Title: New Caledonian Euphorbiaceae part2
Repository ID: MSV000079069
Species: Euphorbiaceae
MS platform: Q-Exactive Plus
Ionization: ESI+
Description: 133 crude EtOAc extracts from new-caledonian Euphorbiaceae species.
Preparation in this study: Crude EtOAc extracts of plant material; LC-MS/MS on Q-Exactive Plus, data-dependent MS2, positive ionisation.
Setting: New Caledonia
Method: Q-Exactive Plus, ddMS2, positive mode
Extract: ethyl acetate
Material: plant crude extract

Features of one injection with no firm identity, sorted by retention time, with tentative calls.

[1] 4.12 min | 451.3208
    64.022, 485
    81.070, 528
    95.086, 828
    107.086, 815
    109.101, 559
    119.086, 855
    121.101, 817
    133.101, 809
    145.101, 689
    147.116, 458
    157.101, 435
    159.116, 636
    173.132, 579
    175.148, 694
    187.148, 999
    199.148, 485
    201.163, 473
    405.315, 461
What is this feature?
By mass alone: 157.101 C12H13+, 145.101 C11H13+, 119.086 C9H11+, 109.101 C8H13+, 107.086 C8H11+, 95.086 C7H11+, 81.070 C6H9+.

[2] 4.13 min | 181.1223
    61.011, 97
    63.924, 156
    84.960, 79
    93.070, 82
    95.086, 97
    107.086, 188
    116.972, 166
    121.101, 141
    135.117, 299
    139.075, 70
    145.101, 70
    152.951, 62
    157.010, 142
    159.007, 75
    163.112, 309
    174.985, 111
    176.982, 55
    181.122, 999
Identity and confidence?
By mass alone: 135.117 C10H15+, 107.086 C8H11+, 95.086 C7H11+, 93.070 C7H9+.

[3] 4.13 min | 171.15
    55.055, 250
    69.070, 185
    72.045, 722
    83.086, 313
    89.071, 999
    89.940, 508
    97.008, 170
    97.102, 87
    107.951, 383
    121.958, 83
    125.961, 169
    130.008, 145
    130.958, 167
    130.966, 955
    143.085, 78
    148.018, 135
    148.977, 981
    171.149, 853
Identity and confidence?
By mass alone: 97.102 C7H13+, 89.071 C3H9N2O+, 83.086 C6H11+, 72.045 C3H6NO+, 69.070 C5H9+.

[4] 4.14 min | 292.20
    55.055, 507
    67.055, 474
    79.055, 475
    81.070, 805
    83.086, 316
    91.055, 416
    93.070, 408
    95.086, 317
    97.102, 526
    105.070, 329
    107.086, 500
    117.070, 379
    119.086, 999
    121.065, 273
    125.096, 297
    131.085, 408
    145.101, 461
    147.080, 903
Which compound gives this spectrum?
Tentative composition C18H27O3+. What was isolated is the M+1 isotope of that ion.

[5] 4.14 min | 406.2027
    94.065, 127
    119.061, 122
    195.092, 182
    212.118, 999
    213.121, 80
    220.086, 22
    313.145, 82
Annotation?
By mass alone: 119.061 C7H7N2+, 94.065 C6H8N+.

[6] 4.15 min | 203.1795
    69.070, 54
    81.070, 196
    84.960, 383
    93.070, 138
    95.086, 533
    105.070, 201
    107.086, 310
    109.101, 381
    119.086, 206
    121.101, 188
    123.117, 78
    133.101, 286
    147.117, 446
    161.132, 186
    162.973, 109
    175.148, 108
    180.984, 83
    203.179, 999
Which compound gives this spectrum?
By mass alone: 161.132 C12H17+, 147.117 C11H15+, 123.117 C9H15+, 119.086 C9H11+, 109.101 C8H13+, 107.086 C8H11+, 105.070 C8H9+, 95.086 C7H11+, 93.070 C7H9+, 81.070 C6H9+, 69.070 C5H9+.

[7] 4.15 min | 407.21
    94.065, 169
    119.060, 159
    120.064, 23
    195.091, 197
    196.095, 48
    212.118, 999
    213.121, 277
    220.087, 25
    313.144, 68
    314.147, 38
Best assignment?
By mass alone: 119.060 C7H7N2+, 94.065 C6H8N+.

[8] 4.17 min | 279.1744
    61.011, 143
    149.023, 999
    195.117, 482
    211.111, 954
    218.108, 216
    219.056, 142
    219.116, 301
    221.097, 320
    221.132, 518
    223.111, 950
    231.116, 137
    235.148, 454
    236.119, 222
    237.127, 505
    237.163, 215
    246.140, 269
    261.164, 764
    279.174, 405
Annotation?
No annotation.

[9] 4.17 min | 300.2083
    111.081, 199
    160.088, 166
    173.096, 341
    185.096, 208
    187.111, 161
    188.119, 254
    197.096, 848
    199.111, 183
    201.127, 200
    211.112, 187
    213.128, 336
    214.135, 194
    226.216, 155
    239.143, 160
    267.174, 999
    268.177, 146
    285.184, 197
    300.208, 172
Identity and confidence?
Probably not a sample metabolite as such: calcium adduct ion, CaC14H32N2O2+.

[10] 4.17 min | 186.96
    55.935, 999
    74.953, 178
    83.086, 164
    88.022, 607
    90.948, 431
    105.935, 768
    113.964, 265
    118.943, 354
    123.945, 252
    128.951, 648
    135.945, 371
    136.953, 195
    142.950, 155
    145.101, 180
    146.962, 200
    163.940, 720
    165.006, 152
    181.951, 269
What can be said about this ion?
Likely inorganic or metal-containing ion.

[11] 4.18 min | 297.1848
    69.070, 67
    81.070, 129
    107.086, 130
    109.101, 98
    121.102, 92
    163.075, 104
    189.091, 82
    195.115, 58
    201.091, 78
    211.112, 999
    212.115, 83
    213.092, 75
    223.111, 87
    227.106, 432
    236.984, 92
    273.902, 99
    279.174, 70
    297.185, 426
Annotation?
By mass alone: 109.101 C8H13+, 107.086 C8H11+, 81.070 C6H9+, 69.070 C5H9+.

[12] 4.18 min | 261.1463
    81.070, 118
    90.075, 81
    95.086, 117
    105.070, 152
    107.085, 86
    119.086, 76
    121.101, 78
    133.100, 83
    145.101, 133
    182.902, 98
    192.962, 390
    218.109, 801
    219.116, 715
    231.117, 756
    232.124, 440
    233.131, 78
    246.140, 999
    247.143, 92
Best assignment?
By mass alone: 119.086 C9H11+, 107.085 C8H11+, 105.070 C8H9+, 95.086 C7H11+, 81.070 C6H9+.

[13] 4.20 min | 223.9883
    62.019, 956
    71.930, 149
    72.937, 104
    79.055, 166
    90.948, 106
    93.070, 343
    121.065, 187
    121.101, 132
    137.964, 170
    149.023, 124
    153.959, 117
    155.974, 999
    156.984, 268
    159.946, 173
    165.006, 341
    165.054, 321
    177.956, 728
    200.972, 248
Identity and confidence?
Likely inorganic or metal-containing ion.

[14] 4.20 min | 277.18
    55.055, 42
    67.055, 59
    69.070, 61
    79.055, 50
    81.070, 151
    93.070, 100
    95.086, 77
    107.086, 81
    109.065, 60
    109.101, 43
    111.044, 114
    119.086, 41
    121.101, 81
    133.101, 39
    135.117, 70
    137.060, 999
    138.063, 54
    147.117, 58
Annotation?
By mass alone: 147.117 C11H15+, 135.117 C10H15+, 111.044 C6H7O2+, 109.065 C7H9O+, 107.086 C8H11+, 95.086 C7H11+, 93.070 C7H9+, 81.070 C6H9+, 69.070 C5H9+, 67.055 C5H7+. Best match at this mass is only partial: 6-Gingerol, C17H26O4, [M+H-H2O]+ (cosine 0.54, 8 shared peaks).

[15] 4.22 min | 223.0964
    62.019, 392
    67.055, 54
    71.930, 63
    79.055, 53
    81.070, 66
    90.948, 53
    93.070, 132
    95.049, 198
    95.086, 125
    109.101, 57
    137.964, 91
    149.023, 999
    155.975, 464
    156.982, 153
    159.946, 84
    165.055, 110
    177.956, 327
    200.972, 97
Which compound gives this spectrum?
By mass alone: 149.023 C8H5O3+, 109.101 C8H13+, 95.086 C7H11+, 95.049 C6H7O+, 93.070 C7H9+, 81.070 C6H9+, 79.055 C6H7+, 67.055 C5H7+.

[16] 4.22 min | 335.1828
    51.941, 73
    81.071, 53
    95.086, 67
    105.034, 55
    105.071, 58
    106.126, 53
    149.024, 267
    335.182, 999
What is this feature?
By mass alone: 105.071 C8H9+, 95.086 C7H11+, 81.071 C6H9+.

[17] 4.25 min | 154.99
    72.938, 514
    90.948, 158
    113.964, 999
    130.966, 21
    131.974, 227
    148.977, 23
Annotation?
Likely inorganic or metal-containing ion.

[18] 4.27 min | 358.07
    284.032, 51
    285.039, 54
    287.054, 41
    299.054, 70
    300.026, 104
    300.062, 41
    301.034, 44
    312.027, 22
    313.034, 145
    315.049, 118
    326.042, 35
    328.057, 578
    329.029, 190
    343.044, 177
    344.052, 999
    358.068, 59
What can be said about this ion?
Probably not a sample metabolite as such: iron adduct ion, FeC14H22O7+.

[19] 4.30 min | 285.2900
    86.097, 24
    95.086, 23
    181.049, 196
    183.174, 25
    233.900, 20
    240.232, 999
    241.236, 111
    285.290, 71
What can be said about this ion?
Unassigned.

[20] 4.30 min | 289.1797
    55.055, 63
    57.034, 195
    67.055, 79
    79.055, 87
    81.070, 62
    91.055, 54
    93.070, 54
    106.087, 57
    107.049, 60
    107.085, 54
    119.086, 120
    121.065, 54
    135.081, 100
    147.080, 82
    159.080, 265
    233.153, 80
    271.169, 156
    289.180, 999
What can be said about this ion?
By mass alone: 159.080 C11H11O+, 147.080 C10H11O+, 135.081 C9H11O+, 121.065 C8H9O+, 119.086 C9H11+, 107.085 C8H11+, 107.049 C7H7O+, 93.070 C7H9+, 91.055 C7H7+, 81.070 C6H9+, 79.055 C6H7+, 67.055 C5H7+, 57.034 C3H5O+, 55.055 C4H7+.

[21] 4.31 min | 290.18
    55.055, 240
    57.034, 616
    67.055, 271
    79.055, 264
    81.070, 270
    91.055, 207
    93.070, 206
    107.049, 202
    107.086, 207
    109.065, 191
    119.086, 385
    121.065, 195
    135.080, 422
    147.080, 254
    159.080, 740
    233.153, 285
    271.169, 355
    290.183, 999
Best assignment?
By mass alone: 81.070 C6H9+, 79.055 C6H7+, 67.055 C5H7+.

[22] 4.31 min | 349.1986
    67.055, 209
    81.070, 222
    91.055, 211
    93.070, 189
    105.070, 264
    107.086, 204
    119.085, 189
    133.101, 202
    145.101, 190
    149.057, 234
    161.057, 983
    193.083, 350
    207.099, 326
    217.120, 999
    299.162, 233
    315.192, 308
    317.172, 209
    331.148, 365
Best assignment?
By mass alone: 145.101 C11H13+, 119.085 C9H11+, 107.086 C8H11+, 105.070 C8H9+, 93.070 C7H9+, 91.055 C7H7+, 81.070 C6H9+, 67.055 C5H7+.

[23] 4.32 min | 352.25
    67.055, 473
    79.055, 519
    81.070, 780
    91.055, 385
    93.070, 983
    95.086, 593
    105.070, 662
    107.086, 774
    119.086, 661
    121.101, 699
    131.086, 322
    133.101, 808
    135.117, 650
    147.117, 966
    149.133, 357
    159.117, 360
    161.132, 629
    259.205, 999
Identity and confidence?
By mass alone: 159.117 C12H15+, 149.133 C11H17+, 147.117 C11H15+, 135.117 C10H15+, 131.086 C10H11+, 119.086 C9H11+, 107.086 C8H11+, 105.070 C8H9+, 95.086 C7H11+, 93.070 C7H9+, 91.055 C7H7+, 81.070 C6H9+, 79.055 C6H7+, 67.055 C5H7+.

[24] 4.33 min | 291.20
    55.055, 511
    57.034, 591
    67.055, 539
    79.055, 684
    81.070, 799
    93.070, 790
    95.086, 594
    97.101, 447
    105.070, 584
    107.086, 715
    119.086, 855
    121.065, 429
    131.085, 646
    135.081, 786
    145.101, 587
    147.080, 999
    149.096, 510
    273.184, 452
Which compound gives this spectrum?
By mass alone: 97.101 C7H13+, 81.070 C6H9+, 79.055 C6H7+, 67.055 C5H7+, 55.055 C4H7+.

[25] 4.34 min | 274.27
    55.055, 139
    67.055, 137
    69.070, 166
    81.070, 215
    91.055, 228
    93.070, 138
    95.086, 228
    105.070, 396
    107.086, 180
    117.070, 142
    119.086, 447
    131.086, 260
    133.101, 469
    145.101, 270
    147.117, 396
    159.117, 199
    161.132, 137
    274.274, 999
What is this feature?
By mass alone: 69.070 C5H9+, 67.055 C5H7+.
